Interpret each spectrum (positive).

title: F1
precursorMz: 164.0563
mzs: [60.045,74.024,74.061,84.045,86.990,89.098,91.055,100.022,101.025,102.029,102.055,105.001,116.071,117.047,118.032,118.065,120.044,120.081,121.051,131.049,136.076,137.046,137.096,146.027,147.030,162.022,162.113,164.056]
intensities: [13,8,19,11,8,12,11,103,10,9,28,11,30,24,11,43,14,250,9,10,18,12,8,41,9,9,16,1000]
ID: Fragments with one fitting formula: 118.065 C8H8N+, 116.071 C5H10NO2+, 102.055 C4H8NO2+, 74.061 C3H8NO+. RT 5.9 min. Energy setting: 30.

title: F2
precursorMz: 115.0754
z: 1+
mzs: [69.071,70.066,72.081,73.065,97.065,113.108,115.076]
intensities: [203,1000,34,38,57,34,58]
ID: Neutral losses: CH2O2 to 69.071. Fragments with one fitting formula: 97.065 C6H9O+, 70.066 C4H8N+, 69.071 C5H9+. Possible markers: 70.066 (proline immonium). RT 6.0 min. Energy setting: 30.

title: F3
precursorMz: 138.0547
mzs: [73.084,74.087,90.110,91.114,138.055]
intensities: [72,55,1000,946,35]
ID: Best ion formula, uncertain: C7H8NO2+. Much of the strong signal is not assigned to this ion. The spectrum may be mixed. RT 6.0 min. Energy setting: 30.

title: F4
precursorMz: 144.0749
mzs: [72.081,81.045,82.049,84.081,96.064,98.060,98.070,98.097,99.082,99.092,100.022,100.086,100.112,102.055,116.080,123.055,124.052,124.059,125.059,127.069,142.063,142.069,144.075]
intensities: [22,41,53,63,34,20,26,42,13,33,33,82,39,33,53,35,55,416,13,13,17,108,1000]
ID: Neutral losses: CO to 116.080, CO2 to 100.086. RT 6.0 min. Energy setting: 30.

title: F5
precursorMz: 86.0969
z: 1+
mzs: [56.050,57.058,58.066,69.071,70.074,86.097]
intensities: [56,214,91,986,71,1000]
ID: Neutral losses: NH3 to 69.071. Fragments with one fitting formula: 69.071 C5H9+. RT 6.0 min. Energy setting: 30.

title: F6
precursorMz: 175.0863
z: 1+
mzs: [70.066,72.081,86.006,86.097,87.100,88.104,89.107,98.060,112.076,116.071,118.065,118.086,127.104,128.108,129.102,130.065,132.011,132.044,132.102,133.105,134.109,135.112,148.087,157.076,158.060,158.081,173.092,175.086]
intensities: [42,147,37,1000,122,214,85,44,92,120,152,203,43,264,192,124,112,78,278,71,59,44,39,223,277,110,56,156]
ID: Best ion formula, uncertain: C10H11N2O+. May be an in-source fragment. Much of the strong signal is not assigned to this ion. The spectrum may be mixed. RT 6.0 min. Energy setting: 30.

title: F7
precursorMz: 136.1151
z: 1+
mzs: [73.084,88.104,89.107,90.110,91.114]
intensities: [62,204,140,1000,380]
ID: Neutral losses: CH2O2 to 90.110. RT 6.0 min. Energy setting: 30.

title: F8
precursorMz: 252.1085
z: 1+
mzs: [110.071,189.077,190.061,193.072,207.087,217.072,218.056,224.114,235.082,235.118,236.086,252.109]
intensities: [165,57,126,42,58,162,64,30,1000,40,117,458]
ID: C10H14N5O3+; most likely C10H13N5O3 as [M+H]+. No structure assigned. Class: Carboxylic acids and derivatives. RT 6.0 min. Energy setting: 30.
Structure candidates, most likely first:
20% NC(=O)CC1NC(=O)C(Cc2cnc[nH]2)NC1=O as [M+H]+ (in silico)
4% Asparaginyl-Histidine, NC(=O)CC(N)C(=O)NC(Cc1c[nH]cn1)C(=O)O as [M+H-H2O]+
76% something else
Peaks:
252.109: C10H14N5O3+ precursor
235.082: C10H11N4O3+ loss of NH3
217.072: C10H9N4O2+ loss of H2O + NH3
207.087: C9H11N4O2+ loss of CH3NO
193.072: C8H9N4O2+ loss of C2H5NO
190.061: C9H8N3O2+ loss of CH6N2O
189.077: C9H9N4O+ loss of CH5NO2
110.071: C5H8N3+

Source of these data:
Organism or sample type: Mus musculus gut microbiota
Mass spectrometer: Thermo Q Exactive Orbitrap
Study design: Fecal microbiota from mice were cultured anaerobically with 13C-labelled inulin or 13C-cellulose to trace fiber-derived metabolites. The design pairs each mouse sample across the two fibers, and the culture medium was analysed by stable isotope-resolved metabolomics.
Method: HILIC positive mode
Treatment: 13C-inulin
Material: culture medium of fecal microbiota
Time: 24 h
Dose: 4 g/L
Study: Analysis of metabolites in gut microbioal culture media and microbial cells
